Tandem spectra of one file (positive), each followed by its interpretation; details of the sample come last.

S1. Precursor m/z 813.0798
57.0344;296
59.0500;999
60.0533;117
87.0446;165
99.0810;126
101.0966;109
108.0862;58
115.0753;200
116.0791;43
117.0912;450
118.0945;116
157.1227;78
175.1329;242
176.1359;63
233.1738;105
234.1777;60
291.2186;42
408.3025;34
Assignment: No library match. Formula: undetermined. Low-mass fragments fit 157.1227 C9H17O2+, 117.0912 C6H13O2+, 115.0753 C6H11O2+, 101.0966 C6H13O+, 99.0810 C6H11O+, 87.0446 C4H7O2+. Observed at 10.3 min.

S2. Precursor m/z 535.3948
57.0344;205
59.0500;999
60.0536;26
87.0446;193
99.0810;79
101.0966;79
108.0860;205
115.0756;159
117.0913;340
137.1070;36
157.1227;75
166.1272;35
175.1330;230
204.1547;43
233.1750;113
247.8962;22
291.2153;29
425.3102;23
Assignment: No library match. Formula: undetermined. Low-mass fragments fit 157.1227 C9H17O2+, 117.0913 C6H13O2+, 115.0756 C6H11O2+, 101.0966 C6H13O+, 99.0810 C6H11O+, 87.0446 C4H7O2+. Observed at 10.3 min.

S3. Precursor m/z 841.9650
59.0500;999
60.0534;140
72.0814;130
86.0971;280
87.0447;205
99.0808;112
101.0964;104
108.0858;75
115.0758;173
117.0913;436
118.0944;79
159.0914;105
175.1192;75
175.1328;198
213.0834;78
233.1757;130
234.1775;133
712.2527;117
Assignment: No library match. Formula: undetermined. Low-mass fragments fit 117.0913 C6H13O2+, 115.0758 C6H11O2+, 101.0964 C6H13O+, 99.0808 C6H11O+, 87.0447 C4H7O2+, 86.0971 C5H12N+, 72.0814 C4H10N+. Possible markers: 86.0971 (leucine or isoleucine immonium). Observed at 10.4 min.

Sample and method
Organism: Natronolimnobius baerhuensis
Acquired on: Q Exactive
Sample metadata: strain: JCM 12253; material: archaeal cells, intact polar lipids
Dataset: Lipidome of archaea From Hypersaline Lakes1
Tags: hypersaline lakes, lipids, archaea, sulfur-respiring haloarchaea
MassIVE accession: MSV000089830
